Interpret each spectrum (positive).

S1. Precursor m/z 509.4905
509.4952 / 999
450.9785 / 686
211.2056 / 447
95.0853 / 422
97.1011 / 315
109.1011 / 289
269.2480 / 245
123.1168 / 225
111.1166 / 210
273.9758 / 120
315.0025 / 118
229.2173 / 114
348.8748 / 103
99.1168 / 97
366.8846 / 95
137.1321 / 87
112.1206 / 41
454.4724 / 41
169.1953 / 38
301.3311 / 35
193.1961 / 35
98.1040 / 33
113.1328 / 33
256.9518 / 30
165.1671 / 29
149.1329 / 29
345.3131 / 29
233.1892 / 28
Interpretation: By mass alone: 169.1953 C12H25+, 137.1321 C10H17+, 123.1168 C9H15+, 111.1166 C8H15+, 109.1011 C8H13+, 99.1168 C7H15+, 97.1011 C7H13+, 95.0853 C7H11+. No formula scored well. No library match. Observed at 71.0 min.

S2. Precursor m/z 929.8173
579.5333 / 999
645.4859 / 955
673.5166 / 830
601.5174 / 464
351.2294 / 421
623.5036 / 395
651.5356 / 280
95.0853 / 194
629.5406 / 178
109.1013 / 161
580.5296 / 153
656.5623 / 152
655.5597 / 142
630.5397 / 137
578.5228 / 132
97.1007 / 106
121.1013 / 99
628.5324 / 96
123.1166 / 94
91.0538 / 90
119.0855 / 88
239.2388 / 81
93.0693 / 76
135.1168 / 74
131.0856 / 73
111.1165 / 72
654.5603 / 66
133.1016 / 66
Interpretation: By mass alone: 135.1168 C10H15+, 133.1016 C10H13+, 131.0856 C10H11+, 123.1166 C9H15+, 121.1013 C9H13+, 119.0855 C9H11+, 111.1165 C8H15+, 109.1013 C8H13+, 97.1007 C7H13+, 95.0853 C7H11+, 93.0693 C7H9+, 91.0538 C7H7+. No formula scored well. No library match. Observed at 71.0 min.

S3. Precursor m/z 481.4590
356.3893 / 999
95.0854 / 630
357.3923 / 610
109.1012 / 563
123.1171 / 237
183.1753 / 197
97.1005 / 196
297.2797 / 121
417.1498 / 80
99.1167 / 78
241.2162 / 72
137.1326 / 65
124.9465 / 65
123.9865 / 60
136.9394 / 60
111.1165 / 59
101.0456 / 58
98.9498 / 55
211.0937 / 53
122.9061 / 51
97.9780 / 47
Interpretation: By mass alone: 137.1326 C10H17+, 123.1171 C9H15+, 111.1165 C8H15+, 109.1012 C8H13+, 99.1167 C7H15+, 95.0854 C7H11+. No formula scored well. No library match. Observed at 71.0 min.

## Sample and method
Organism: Homo sapiens
Mass spectrometer: LTQ Orbitrap Velos
Preparation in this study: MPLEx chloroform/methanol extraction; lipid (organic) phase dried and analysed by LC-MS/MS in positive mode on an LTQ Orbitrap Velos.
Method: lipidomics, positive mode
Time: 7 hours
Treatment: icMERS-CoV infection
Material: Calu-3 2B4 cells
Project: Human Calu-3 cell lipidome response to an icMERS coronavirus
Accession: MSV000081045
